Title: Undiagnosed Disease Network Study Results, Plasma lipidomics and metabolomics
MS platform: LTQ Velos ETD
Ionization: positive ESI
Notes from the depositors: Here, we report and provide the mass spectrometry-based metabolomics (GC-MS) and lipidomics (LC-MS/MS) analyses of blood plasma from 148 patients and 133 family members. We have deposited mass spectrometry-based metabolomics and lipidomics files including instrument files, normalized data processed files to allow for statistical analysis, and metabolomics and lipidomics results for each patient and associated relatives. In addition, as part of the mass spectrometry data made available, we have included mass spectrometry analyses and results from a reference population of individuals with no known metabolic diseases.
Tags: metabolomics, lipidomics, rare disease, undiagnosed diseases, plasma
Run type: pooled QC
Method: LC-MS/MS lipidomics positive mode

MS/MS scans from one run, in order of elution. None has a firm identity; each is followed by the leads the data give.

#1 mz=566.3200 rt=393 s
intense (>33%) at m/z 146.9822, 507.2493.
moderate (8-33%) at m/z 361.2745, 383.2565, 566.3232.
Probably LPC 20:4, C28H50NO7P, as [M+Na]+. (p = 0.82)

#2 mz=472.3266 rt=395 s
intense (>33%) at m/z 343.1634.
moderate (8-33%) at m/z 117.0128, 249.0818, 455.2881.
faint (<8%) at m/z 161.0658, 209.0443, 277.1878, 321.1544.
The ion is C25H46NO7+. This scan alone may not settle the call.

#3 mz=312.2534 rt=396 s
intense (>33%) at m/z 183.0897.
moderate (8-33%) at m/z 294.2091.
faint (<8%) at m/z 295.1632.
The ion is C18H34NO3+. This scan alone may not settle the call.

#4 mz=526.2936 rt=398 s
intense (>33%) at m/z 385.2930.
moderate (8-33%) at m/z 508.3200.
Best ion formula, uncertain: C30H36N7O2+. This scan alone may not settle the call. Much of the strong signal is not assigned to this ion.

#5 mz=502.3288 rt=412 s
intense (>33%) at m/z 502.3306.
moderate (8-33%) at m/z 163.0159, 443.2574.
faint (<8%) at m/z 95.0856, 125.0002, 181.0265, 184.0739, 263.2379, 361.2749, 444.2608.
Probably LPC O-18:4, C26H48NO6P, as [M+H]+. (p = 0.87)

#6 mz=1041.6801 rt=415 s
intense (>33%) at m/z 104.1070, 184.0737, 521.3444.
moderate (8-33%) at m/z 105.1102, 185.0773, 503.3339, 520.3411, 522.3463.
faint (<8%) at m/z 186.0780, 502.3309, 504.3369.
Best ion formula, uncertain: C52H101N2O14P2+. The selected precursor is its M+2 isotope peak. (p = 0.76)

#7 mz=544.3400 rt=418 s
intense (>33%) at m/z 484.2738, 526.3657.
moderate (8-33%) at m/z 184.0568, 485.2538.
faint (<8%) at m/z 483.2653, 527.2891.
Best ion formula, uncertain: C28H51NO7P+. This scan alone may not settle the call. Much of the strong signal is not assigned to this ion.

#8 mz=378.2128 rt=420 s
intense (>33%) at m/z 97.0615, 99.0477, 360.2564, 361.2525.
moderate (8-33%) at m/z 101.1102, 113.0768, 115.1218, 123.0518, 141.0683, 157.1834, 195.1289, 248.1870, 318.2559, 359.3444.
Best ion formula, uncertain: C17H32NO8+. This scan alone may not settle the call.

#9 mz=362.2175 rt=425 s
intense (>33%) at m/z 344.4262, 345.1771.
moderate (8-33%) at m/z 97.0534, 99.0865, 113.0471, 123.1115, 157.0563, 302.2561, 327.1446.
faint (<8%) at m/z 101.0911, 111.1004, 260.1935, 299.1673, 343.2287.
The ion is C17H32NO7+. This scan alone may not settle the call.

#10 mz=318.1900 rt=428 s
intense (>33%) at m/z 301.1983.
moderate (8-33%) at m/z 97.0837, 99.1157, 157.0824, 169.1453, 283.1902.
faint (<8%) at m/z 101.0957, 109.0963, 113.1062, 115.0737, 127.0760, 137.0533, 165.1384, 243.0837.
The ion is C15H28NO6+. This scan alone may not settle the call. Much of the strong signal is not assigned to this ion.

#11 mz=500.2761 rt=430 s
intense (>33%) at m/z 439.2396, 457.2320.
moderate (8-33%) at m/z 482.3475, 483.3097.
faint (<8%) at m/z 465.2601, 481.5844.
The ion is C23H44NNaO7P+. This scan alone may not settle the call.

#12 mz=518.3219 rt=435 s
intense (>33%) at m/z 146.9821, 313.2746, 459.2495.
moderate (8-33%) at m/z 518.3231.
A weak lead: LPC 16:0, C24H50NO7P, [M+Na]+. (p = 0.64)

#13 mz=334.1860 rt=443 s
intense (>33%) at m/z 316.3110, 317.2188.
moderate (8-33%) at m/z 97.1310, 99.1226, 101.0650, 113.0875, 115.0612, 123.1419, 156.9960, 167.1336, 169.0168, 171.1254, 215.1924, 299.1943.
The ion is C15H28NO7+. This scan alone may not settle the call.

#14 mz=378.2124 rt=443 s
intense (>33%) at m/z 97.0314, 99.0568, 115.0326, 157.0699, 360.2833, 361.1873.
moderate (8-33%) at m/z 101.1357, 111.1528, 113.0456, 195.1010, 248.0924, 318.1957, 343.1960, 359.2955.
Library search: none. Formula: undetermined. Losses from the precursor: NH3 to 361.1873.

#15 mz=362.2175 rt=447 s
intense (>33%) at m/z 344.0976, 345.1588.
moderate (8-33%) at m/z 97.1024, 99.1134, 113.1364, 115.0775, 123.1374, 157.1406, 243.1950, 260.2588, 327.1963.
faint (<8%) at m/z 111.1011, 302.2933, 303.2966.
The ion is C17H32NO7+. This scan alone may not settle the call.

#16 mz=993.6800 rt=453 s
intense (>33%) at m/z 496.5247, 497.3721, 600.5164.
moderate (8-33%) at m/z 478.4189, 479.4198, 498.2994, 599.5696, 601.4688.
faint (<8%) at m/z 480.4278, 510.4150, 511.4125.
Best ion formula, uncertain: C48H101N2O14P2+. The selected precursor is its M+2 isotope peak. (p = 0.86)

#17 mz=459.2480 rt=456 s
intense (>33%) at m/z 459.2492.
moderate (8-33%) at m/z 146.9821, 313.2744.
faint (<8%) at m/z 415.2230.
[M+Na]+ of C21H41O7P; a weak lead is C=COP(=O)(O)OCC(O)COC(=O)CCCCCCCCCCCCCCC or something close to it. Likely class: Glycerophospholipids. (p = 0.51).
Chance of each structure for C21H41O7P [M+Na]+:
C=COP(=O)(O)OCC(O)COC(=O)CCCCCCCCCCCCCCC 25%
CCCCCCCCCCCCCCCC(=O)OCC(O)COP1(=O)OCCO1 (in silico) 10%
something else 65%

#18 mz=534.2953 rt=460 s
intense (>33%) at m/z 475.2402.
The ion is C24H50KNO7P+. This scan alone may not settle the call. Much of the strong signal is not assigned to this ion.

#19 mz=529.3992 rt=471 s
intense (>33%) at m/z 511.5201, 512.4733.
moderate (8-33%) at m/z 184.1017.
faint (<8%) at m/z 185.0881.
Best ion formula, uncertain: C32H53N2O4+. This scan alone may not settle the call. Much of the strong signal is not assigned to this ion.

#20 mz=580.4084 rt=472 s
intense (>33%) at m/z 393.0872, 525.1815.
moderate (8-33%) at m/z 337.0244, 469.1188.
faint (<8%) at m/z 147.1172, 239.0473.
Best ion formula, uncertain: C28H59N3O7P+. This scan alone may not settle the call. Much of the strong signal is not assigned to this ion.

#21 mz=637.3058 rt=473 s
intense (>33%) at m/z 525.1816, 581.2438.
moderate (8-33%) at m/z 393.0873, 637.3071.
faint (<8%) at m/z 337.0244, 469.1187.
Best ion formula, uncertain: C33H51O8P2+. Another ion of the same compound would help confirm this. (p = 0.71)

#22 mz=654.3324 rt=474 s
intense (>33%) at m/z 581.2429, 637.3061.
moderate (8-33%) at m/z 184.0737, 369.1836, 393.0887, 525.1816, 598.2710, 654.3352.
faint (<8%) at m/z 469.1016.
Best ion formula, uncertain: C33H54NO8P2+. (p = 0.58).
Chance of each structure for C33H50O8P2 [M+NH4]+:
CC(C)(C)c1ccc(OP2(=O)OCC3(CO2)COP(=O)(Oc2ccc(C(C)(C)C)cc2C(C)(C)C)OC3)c(C(C)(C)C)c1 33%
something else 67%

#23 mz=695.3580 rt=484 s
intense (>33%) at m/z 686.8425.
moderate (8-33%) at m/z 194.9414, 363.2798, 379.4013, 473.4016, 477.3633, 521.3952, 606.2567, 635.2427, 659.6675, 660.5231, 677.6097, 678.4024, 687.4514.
Best ion formula, uncertain: C35H57N2O8P2+. Another ion of the same compound would help confirm this.

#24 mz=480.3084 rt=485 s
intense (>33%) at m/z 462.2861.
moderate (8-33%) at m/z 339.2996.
Best ion formula, uncertain: C23H47NO7P+. This scan alone may not settle the call. Much of the strong signal is not assigned to this ion.

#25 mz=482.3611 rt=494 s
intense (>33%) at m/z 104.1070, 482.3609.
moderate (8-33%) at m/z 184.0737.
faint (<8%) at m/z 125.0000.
Probably LPC O-16:0, C24H52NO6P, as [M+H]+. (p = 0.84)

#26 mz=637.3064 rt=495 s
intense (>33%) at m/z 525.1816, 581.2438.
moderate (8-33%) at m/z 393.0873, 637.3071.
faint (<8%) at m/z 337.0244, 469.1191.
Best ion formula, uncertain: C33H51O8P2+. Another ion of the same compound would help confirm this. (p = 0.67)

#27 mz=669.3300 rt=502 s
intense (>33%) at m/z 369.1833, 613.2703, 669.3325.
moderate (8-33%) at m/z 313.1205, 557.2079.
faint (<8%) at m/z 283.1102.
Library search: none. Tentative formulas, best first: C41H46N2NaO5+ (score 0.41, explains 100%). Losses from the precursor: C4H8 to 613.2703.

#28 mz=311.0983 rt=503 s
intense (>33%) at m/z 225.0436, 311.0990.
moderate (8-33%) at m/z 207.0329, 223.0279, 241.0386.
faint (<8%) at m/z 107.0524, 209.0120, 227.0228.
Reads as siloxane background ion. (p = 0.95)

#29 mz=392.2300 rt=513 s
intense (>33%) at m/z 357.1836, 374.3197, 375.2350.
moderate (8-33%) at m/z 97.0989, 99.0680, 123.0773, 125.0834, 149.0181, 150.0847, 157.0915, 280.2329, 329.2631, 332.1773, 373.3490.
Best ion formula, uncertain: C18H34NO8+. This scan alone may not settle the call.
